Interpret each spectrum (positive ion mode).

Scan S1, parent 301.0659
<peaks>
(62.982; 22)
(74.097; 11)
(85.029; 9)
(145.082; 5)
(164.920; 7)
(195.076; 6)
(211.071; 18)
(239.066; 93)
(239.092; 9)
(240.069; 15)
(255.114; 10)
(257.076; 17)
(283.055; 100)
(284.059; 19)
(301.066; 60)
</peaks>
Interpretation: Losses from the precursor: H2O to 283.055, CO2 to 257.076. Low-mass fragments fit 85.029 C4H5O2+, 74.097 C4H12N+. RT = 171 s

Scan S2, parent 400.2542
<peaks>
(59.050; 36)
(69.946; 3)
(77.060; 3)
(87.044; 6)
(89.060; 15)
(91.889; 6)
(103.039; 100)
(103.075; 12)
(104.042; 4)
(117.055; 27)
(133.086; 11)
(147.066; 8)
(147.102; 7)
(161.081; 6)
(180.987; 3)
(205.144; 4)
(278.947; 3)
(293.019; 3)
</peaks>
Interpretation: [M+NH4]+ of C17H34O9; a weak lead is CCOC(=O)COCCOCCOCCOCCOCCOCCOC or something close to it. Likely class: Carboxylic acids and derivatives. RT = 172 s.
Structure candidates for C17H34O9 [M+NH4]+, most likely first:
CCOCCOCCOCCOCCOCCOCCOCC(=O)OC (0.14)
CCOC(=O)COCCOCCOCCOCCOCCOCCOC (0.12)
not listed (0.74)
Fragment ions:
161.081 = C7H13O4+
147.102 = C7H15O3+
147.066 = C6H11O4+
133.086 = C6H13O3+
117.055 = C5H9O3+
103.075 = C5H11O2+
103.039 = C4H7O3+
89.060 = C4H9O2+
87.044 = C4H7O2+
59.050 = C3H7O+

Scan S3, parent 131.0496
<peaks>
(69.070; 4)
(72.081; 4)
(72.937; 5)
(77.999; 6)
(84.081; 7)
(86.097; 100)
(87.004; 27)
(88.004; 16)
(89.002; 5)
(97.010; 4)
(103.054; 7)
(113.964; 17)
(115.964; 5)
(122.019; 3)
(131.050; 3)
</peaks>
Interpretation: Low-mass fragments fit 103.054 C8H7+, 84.081 C5H10N+. RT = 177 s

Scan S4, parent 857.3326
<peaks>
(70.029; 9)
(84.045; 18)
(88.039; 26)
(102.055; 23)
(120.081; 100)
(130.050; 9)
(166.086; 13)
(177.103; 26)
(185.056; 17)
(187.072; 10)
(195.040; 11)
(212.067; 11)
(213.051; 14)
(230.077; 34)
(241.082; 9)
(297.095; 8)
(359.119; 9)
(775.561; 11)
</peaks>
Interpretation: Low-mass fragments fit 130.050 C5H8NO3+, 120.081 C8H10N+, 102.055 C4H8NO2+, 88.039 C3H6NO2+, 84.045 C4H6NO+, 70.029 C3H4NO+. RT = 179 s

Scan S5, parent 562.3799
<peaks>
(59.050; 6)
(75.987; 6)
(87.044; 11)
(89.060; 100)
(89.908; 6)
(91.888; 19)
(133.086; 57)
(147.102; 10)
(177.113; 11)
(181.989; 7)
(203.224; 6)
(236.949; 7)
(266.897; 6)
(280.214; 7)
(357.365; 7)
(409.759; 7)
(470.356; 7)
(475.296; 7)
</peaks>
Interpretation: Low-mass fragments fit 147.102 C7H15O3+, 133.086 C6H13O3+, 89.060 C4H9O2+, 87.044 C4H7O2+, 59.050 C3H7O+. RT = 184 s

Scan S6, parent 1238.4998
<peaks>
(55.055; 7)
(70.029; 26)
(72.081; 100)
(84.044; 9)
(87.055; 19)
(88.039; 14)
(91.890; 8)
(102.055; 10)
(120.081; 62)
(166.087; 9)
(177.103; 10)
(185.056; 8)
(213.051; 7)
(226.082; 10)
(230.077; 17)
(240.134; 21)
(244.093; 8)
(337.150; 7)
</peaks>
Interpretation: Low-mass fragments fit 166.087 C9H12NO2+, 120.081 C8H10N+, 102.055 C4H8NO2+, 88.039 C3H6NO2+, 87.055 C3H7N2O+, 84.044 C4H6NO+, 72.081 C4H10N+, 70.029 C3H4NO+, 55.055 C4H7+. RT = 189 s

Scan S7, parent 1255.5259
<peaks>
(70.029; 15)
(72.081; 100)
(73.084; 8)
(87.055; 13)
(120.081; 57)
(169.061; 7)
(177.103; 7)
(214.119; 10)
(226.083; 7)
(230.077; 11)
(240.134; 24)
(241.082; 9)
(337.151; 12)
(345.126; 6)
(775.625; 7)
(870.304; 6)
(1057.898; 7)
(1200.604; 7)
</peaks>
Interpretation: Low-mass fragments fit 169.061 C7H9N2O3+, 120.081 C8H10N+, 87.055 C3H7N2O+, 72.081 C4H10N+, 70.029 C3H4NO+. RT = 189 s

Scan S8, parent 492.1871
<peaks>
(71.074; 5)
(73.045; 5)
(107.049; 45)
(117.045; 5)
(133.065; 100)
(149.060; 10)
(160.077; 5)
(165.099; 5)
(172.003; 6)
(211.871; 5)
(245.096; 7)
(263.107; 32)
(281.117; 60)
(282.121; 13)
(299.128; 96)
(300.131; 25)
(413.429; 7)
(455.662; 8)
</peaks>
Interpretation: [M+NH4]+ of C24H26O10; a weak lead is Enterolactone 3''-glucuronide, O=C1OCC(Cc2cccc(OC3OC(C(=O)O)C(O)C(O)C3O)c2)C1Cc1cccc(O)c1 or something close to it. Likely class: Lignan glycosides. RT = 194 s.
Structure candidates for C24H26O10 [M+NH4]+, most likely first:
Enterolactone 3''-glucuronide, O=C1OCC(Cc2cccc(OC3OC(C(=O)O)C(O)C(O)C3O)c2)C1Cc1cccc(O)c1 (0.26)
Enterolactone 3'-glucuronide, O=C1OCC(Cc2cccc(O)c2)C1Cc1cccc(OC2OC(C(=O)O)C(O)C(O)C2O)c1 (0.24)
not listed (0.50)
Fragment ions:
299.128 = C18H19O4+ (loss of C6H11NO6)
281.117 = C18H17O3+
263.107 = C18H15O2+
245.096 = C18H13O+
160.077 = C10H10NO+
149.060 = C9H9O2+
133.065 = C9H9O+
107.049 = C7H7O+

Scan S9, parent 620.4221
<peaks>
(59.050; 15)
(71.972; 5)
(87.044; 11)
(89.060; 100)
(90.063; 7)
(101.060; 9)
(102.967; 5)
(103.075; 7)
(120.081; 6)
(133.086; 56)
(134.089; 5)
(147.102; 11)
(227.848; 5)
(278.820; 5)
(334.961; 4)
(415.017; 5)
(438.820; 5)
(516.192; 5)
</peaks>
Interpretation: Likely formula C28H58O13 ([M+NH4]+, ion C28H62NO13+). Likely class: Organooxygen compounds. RT = 195 s.
Structure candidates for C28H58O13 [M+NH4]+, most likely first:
COCCOCCOCCOCCOCCOCCOCCOCCOCCOCCOCCOCCOC(C)C (0.10)
not listed (0.90)
Fragment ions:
147.102 = C7H15O3+
133.086 = C6H13O3+
103.075 = C5H11O2+
101.060 = C5H9O2+
89.060 = C4H9O2+
87.044 = C4H7O2+
59.050 = C3H7O+

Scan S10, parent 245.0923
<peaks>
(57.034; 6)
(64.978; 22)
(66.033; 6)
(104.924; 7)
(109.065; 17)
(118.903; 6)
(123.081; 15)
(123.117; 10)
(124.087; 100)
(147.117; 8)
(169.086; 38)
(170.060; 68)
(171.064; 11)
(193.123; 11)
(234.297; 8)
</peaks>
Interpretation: Likely formula C13H12N2O3 ([M+H]+, ion C13H13N2O3+). RT = 197 s

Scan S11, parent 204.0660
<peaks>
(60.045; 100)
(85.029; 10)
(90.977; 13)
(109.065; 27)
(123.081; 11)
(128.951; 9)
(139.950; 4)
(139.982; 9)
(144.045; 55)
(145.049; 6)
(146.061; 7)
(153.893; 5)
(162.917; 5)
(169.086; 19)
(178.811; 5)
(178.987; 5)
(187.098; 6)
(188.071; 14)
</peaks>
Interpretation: Best ion formula, uncertain: C11H10NO3+. This spectrum alone may not be enough to confirm it. RT = 212 s

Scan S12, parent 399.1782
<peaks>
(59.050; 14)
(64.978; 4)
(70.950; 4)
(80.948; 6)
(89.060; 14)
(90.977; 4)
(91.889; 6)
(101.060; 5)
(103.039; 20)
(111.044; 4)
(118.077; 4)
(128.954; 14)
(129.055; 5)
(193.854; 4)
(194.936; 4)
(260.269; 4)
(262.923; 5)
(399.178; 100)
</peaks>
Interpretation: Low-mass fragments fit 129.055 C6H9O3+, 111.044 C6H7O2+, 103.039 C4H7O3+, 101.060 C5H9O2+, 89.060 C4H9O2+, 59.050 C3H7O+. Tentative formulas, best first: C16H32O9P+ (38% of fragment height). RT = 213 s

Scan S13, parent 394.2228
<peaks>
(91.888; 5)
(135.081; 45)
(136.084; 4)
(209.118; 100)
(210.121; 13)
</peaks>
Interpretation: [M+NH4]+ of C21H28O6; best candidate, uncertain: Bisphenol A bis(2,3-dihydroxypropyl) ether, CC(C)(c1ccc(OCC(O)CO)cc1)c1ccc(OCC(O)CO)cc1. A better scan would help confirm this. RT = 213 s.
Structure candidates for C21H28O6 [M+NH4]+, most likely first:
Bisphenol A bis(2,3-dihydroxypropyl) ether, CC(C)(c1ccc(OCC(O)CO)cc1)c1ccc(OCC(O)CO)cc1 (0.66)
not listed (0.34)
Fragment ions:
209.118 = C12H17O3+ (loss of C9H15NO3)
135.081 = C9H11O+

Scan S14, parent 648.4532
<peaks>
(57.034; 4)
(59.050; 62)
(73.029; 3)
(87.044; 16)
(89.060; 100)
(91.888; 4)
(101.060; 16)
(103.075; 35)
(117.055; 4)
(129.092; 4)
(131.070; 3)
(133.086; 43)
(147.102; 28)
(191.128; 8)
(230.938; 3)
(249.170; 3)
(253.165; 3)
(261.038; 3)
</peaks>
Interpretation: Likely formula C30H62O13 ([M+NH4]+, ion C30H66NO13+). Likely class: Organooxygen compounds. RT = 213 s.
Fragment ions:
191.128 = C9H19O4+
147.102 = C7H15O3+
133.086 = C6H13O3+
103.075 = C5H11O2+
101.060 = C5H9O2+
89.060 = C4H9O2+
87.044 = C4H7O2+
59.050 = C3H7O+

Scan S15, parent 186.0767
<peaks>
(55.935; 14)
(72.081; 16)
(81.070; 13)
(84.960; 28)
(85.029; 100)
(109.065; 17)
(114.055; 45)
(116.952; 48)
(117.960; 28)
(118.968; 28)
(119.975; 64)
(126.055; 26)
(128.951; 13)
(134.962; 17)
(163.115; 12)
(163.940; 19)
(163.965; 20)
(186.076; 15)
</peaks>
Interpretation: Best ion formula, uncertain: C8H12NO4+. This spectrum alone may not be enough to confirm it. Much of the strong signal is not assigned to this ion. RT = 214 s

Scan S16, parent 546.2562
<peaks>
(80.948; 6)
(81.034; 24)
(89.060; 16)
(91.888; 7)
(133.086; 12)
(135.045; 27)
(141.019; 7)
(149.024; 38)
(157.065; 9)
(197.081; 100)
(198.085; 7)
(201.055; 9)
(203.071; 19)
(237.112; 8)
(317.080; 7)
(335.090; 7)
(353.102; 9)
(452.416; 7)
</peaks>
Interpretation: Low-mass fragments fit 141.019 C6H5O4+, 133.086 C6H13O3+, 89.060 C4H9O2+, 81.034 C5H5O+. RT = 214 s

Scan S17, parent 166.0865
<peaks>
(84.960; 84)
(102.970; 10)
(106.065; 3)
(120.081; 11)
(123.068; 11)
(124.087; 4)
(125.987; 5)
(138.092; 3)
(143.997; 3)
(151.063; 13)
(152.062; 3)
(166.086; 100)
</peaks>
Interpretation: The ion is C9H12NO2+. A better scan would help confirm this. RT = 218 s

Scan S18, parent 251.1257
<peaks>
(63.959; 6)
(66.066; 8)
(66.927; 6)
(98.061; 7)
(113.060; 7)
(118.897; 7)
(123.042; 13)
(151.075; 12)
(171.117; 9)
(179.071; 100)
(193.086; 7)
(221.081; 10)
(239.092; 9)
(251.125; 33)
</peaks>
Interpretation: Best ion formula, uncertain: C12H20NaO4+. A better scan would help confirm this. RT = 220 s

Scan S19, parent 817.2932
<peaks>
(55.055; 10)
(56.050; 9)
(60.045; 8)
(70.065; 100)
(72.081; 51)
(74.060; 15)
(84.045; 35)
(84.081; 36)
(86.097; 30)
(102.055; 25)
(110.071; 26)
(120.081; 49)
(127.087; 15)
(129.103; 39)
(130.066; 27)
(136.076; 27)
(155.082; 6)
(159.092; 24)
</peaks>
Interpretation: Low-mass fragments fit 159.092 C10H11N2+, 155.082 C7H11N2O2+, 136.076 C8H10NO+, 130.066 C9H8N+, 129.103 C6H13N2O+, 127.087 C6H11N2O+, 120.081 C8H10N+, 110.071 C5H8N3+, 102.055 C4H8NO2+, 86.097 C5H12N+, 84.081 C5H10N+, 84.045 C4H6NO+, 74.060 C3H8NO+, 72.081 C4H10N+, 70.065 C4H8N+, 60.045 C2H6NO+, 56.050 C3H6N+, 55.055 C4H7+. RT = 225 s

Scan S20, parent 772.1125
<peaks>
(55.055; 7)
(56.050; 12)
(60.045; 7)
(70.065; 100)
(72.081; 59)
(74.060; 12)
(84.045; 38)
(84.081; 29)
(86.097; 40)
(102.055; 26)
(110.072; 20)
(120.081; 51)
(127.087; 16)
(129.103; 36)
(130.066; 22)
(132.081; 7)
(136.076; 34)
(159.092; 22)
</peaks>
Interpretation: Low-mass fragments fit 159.092 C10H11N2+, 136.076 C8H10NO+, 132.081 C9H10N+, 130.066 C9H8N+, 129.103 C6H13N2O+, 127.087 C6H11N2O+, 120.081 C8H10N+, 110.072 C5H8N3+, 102.055 C4H8NO2+, 86.097 C5H12N+, 84.081 C5H10N+, 84.045 C4H6NO+, 74.060 C3H8NO+, 72.081 C4H10N+, 70.065 C4H8N+, 60.045 C2H6NO+, 56.050 C3H6N+, 55.055 C4H7+. RT = 226 s

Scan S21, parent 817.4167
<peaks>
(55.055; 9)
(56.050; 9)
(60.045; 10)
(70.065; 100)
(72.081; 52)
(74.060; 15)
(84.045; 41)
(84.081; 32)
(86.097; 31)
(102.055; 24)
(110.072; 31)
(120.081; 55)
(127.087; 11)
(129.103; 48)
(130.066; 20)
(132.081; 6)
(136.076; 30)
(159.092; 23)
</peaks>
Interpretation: Low-mass fragments fit 159.092 C10H11N2+, 136.076 C8H10NO+, 132.081 C9H10N+, 130.066 C9H8N+, 129.103 C6H13N2O+, 127.087 C6H11N2O+, 120.081 C8H10N+, 110.072 C5H8N3+, 102.055 C4H8NO2+, 86.097 C5H12N+, 84.081 C5H10N+, 84.045 C4H6NO+, 74.060 C3H8NO+, 72.081 C4H10N+, 70.065 C4H8N+, 60.045 C2H6NO+, 56.050 C3H6N+, 55.055 C4H7+. RT = 228 s

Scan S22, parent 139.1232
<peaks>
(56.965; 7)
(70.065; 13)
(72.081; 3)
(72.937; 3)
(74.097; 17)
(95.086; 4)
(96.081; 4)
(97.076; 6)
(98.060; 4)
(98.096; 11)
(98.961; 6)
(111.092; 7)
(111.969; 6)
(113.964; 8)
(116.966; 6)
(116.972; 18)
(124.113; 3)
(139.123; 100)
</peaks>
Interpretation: Best ion formula, uncertain: C8H15N2+. This spectrum alone may not be enough to confirm it. RT = 231 s

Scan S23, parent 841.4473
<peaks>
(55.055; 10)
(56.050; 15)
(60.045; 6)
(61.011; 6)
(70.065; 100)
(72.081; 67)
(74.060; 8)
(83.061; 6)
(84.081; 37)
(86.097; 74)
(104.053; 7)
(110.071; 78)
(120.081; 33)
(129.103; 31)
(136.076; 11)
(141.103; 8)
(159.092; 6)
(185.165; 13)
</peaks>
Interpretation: Low-mass fragments fit 159.092 C10H11N2+, 141.103 C7H13N2O+, 136.076 C8H10NO+, 129.103 C6H13N2O+, 120.081 C8H10N+, 110.071 C5H8N3+, 86.097 C5H12N+, 84.081 C5H10N+, 83.061 C4H7N2+, 74.060 C3H8NO+, 72.081 C4H10N+, 70.065 C4H8N+, 60.045 C2H6NO+, 56.050 C3H6N+, 55.055 C4H7+. RT = 232 s

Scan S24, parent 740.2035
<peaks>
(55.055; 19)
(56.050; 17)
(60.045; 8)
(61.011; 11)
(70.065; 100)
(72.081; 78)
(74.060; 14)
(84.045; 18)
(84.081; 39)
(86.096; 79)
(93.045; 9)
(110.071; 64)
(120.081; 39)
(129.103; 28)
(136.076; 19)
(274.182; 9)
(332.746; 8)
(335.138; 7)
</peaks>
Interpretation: Low-mass fragments fit 136.076 C8H10NO+, 129.103 C6H13N2O+, 120.081 C8H10N+, 110.071 C5H8N3+, 93.045 C5H5N2+, 86.096 C5H12N+, 84.081 C5H10N+, 84.045 C4H6NO+, 74.060 C3H8NO+, 72.081 C4H10N+, 70.065 C4H8N+, 60.045 C2H6NO+, 56.050 C3H6N+, 55.055 C4H7+. RT = 232 s

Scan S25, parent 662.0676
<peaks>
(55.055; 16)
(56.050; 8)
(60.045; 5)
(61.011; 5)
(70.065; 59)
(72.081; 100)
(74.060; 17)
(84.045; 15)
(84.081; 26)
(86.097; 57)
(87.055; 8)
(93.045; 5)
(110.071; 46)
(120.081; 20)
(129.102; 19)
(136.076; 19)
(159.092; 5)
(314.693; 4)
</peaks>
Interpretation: Low-mass fragments fit 159.092 C10H11N2+, 136.076 C8H10NO+, 129.102 C6H13N2O+, 120.081 C8H10N+, 110.071 C5H8N3+, 87.055 C3H7N2O+, 86.097 C5H12N+, 84.081 C5H10N+, 84.045 C4H6NO+, 74.060 C3H8NO+, 72.081 C4H10N+, 70.065 C4H8N+, 56.050 C3H6N+, 55.055 C4H7+. RT = 233 s

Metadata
Organism or sample type: Homo sapiens
Mass spectrometer: Q Exactive
Study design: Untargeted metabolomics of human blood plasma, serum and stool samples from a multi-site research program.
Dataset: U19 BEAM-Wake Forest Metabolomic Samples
